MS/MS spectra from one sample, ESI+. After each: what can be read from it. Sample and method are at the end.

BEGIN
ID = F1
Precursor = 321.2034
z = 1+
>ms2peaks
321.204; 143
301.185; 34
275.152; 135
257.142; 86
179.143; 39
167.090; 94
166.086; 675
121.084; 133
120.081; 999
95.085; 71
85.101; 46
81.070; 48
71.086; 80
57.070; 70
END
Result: By mass alone: 120.081 C8H10N+, 95.085 C7H11+, 71.086 C5H11+, 57.070 C4H9+. No confident formula. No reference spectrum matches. RT 7.0 min.

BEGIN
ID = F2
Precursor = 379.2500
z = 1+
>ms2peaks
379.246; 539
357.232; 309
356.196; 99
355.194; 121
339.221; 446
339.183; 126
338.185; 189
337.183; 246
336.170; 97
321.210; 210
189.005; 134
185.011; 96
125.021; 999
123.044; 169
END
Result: By mass alone: 123.044 C7H7O2+. No confident formula. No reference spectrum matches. RT 7.7 min.

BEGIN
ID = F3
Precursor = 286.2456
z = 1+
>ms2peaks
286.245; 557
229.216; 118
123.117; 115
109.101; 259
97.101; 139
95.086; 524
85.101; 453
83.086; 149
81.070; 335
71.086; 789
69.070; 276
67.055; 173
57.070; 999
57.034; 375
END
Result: The ion is C17H33O3+. What was isolated is the M+1 isotope of that ion. (p = 0.91). RT 7.7 min.

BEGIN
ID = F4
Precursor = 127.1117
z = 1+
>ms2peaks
110.060; 78
109.101; 78 [C8H13+ (loss of H2O)]
100.076; 105
86.097; 84
86.060; 214
85.076; 222
82.065; 339
81.070; 171 [C6H9+ (loss of C2H6O)]
69.034; 119 [C4H5O+ (loss of C4H10)]
68.050; 97
67.055; 158 [C5H7+ (loss of C3H8O)]
59.061; 222
57.070; 999 [C4H9+ (loss of C4H6O)]
55.055; 84 [C4H7+ (loss of C4H8O)]
END
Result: The ion is C8H15O+. (p = 1.00). RT 7.3 min.
Structure candidates, most likely first: octanoate, CCCCCCCC(=O)O as [M+H-H2O]+, p=0.30; Valproic acid, CCCC(CCC)C(=O)O as [M+H-H2O]+, p=0.06; 6-Methyl-2-hepten-4-one, CC=CC(=O)CC(C)C as [M+H]+, p=0.04; 3,5-dimethylhexa-2,4-dien-1-ol, CC(C)=CC(C)=CCO as [M+H]+, p=0.04; other, p=0.56

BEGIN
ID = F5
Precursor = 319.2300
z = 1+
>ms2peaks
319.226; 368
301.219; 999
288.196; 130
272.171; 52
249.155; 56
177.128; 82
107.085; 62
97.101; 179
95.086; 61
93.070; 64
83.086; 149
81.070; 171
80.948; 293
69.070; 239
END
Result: Precursor loses H2O to 301.219. Formula candidates: C17H35O3S+ 0.87. The first would be C17H34O3S as [M+H]+. If C17H35O3S+: main product ions: 301.219 C17H33O2S+, 107.085 C8H11+, 97.101 C7H13+, 95.086 C7H11+, 93.070 C7H9+, 83.086 C6H11+, 81.070 C6H9+, 69.070 C5H9+. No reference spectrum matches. RT 6.8 min.

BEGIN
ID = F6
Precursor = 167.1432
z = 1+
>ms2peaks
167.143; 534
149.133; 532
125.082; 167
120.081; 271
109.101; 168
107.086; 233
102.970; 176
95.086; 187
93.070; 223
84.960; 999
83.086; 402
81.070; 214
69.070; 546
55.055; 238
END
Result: Precursor loses H2O to 149.133. By mass alone: 149.133 C11H17+, 109.101 C8H13+, 107.086 C8H11+, 95.086 C7H11+, 93.070 C7H9+, 83.086 C6H11+, 81.070 C6H9+, 69.070 C5H9+, 55.055 C4H7+. No confident formula. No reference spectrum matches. RT 7.8 min.

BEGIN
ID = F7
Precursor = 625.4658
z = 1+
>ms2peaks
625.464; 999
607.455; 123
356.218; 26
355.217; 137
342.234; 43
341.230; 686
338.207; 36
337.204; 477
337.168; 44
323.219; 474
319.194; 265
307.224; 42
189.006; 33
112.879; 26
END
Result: Precursor loses H2O to 607.455. Formula candidates: C35H62N4NaO4+ 0.11. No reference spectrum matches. RT 7.3 min.

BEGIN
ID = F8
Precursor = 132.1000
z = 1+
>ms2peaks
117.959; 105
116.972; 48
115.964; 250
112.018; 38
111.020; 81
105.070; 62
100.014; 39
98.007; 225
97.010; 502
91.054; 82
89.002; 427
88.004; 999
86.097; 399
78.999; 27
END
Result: By mass alone: 86.097 C5H12N+. No confident formula. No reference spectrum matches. RT 7.5 min.

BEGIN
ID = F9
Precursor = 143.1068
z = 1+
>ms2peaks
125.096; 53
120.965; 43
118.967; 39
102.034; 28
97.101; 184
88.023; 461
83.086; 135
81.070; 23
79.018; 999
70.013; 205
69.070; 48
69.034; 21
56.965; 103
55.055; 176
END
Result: C8H15O2+; most likely C8H14O2 as [M+H]+. No structure assigned. Some main peaks are unassigned, so the spectrum may be mixed. RT 7.7 min.

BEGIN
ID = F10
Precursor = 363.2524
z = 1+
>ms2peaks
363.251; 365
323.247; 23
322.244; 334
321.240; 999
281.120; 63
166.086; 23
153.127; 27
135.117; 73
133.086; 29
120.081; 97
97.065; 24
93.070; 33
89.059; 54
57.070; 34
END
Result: Ion formula probably C22H35O4+. This spectrum alone may not be enough to confirm it. RT 7.8 min.

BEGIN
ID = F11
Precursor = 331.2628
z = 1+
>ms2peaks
331.263; 999 [C22H35O2+ (precursor)]
227.097; 145
175.148; 160 [C13H19+ (loss of C9H16O2)]
147.117; 86 [C11H15+ (loss of C11H20O2)]
133.101; 240 [C10H13+ (loss of C12H22O2)]
121.101; 170 [C9H13+]
119.086; 210 [C9H11+]
109.101; 160 [C8H13+]
107.085; 166 [C8H11+]
95.086; 272 [C7H11+]
93.070; 172 [C7H9+]
91.054; 185 [C7H7+]
81.070; 225 [C6H9+]
67.055; 190 [C5H7+]
END
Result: A weak lead: FA 22:4;O, C22H36O3, [M+H-H2O]+. (p = 0.81). RT 7.7 min.

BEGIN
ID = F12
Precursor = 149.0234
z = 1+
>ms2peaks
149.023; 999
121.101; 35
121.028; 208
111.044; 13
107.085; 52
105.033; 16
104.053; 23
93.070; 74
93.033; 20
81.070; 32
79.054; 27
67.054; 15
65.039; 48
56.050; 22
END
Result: The ion is C8H5O3+. RT 7.5 min.

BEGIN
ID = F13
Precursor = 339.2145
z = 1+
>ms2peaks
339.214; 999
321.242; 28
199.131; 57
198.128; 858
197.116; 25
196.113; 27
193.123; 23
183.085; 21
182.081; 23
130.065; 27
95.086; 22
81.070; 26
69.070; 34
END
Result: No confident formula. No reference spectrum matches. RT 6.8 min.

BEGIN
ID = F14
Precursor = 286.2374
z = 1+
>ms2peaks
207.071; 34
195.123; 32
155.143; 31
132.102; 668 [C6H14NO2+ (loss of C10H18O)]
120.081; 31
104.039; 49
95.085; 53 [C7H11+ (loss of C9H21NO3)]
86.097; 999 [C5H12N+]
85.102; 57 [C6H13+]
81.070; 57 [C6H9+]
71.086; 103 [C5H11+]
70.065; 31
69.070; 33
57.070; 102 [C4H9+]
END
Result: Tentatively 2-(decanoylamino)hexanoic acid, CCCCCCCCCC(=O)NC(CCCC)C(=O)O or a related isomer (C16H31NO3, [M+H]+). Class: Carboxylic acids and derivatives. (p = 0.51). RT 7.0 min.
Structure candidates for C16H31NO3 [M+H]+, most likely first: Leu-C10:0, CCCCCCCCCC(=O)NC(CC(C)C)C(=O)O, p=0.30; 2-(decanoylamino)hexanoic acid, CCCCCCCCCC(=O)NC(CCCC)C(=O)O, p=0.04; 2-(decanoylamino)-3-methylpentanoic acid, CCCCCCCCCC(=O)NC(C(=O)O)C(C)CC (in silico), p=0.03; other, p=0.63

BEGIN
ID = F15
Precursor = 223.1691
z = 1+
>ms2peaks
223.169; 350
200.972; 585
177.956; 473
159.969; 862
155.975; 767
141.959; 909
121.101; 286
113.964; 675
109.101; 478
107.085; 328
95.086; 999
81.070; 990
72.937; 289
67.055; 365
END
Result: The ion is C14H23O2+. This ion alone may not settle the call. Some main peaks are unassigned, so the spectrum may be mixed. RT 7.2 min.

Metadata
Source: Escherichia coli
Acquired on: Q Exactive
Preparation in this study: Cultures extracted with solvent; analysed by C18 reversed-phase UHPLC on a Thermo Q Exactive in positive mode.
Method: C18 RP-UHPLC positive, Q Exactive
Title: cheese cultures - Jan 2018
MassIVE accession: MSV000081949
